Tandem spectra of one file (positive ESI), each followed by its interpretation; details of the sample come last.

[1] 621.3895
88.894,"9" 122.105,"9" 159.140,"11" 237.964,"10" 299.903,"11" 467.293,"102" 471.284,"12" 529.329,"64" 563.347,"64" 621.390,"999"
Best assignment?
Best ion formula, uncertain: C40H54NaO4+. Another ion of the same compound would help confirm this. Estimated probability 0.76. It comes off at 10.4 min.

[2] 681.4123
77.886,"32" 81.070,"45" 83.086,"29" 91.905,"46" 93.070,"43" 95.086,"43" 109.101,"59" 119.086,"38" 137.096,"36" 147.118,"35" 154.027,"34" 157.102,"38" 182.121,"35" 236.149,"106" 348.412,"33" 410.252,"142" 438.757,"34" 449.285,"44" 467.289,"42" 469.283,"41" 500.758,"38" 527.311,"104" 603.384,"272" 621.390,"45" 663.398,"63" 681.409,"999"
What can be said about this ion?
Assigned ions: 527.311 C33H44NaO4+, 109.101 C8H13+. Best ion formula, uncertain: C42H58NaO6+. Class: Prenol lipids. Estimated probability 0.68. It comes off at 10.4 min.
Ranked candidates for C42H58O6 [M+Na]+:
- Fucoxanthin, CC(=O)OC1CC(C)(C)C(=C=CC(C)=CC=CC(C)=CC=CC=C(C)C=CC=C(C)C(=O)CC23OC2(C)CC(O)CC3(C)C)C(C)(O)C1: 0.26
- not listed: 0.74

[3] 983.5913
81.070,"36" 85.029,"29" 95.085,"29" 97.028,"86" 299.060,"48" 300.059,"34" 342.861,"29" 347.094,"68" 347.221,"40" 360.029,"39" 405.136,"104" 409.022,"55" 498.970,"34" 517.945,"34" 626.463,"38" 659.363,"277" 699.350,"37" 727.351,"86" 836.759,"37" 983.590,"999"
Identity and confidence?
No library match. No formula scored well. Small ions: 97.028 C5H5O2+, 95.085 C7H11+, 85.029 C4H5O2+, 81.070 C6H9+. It comes off at 10.5 min.

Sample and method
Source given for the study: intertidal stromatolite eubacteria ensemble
Acquired on: Q Exactive
Preparation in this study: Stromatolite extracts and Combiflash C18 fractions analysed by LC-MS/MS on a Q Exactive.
Flag: 3
Material: stromatolite
Setting: intertidal pool
Study: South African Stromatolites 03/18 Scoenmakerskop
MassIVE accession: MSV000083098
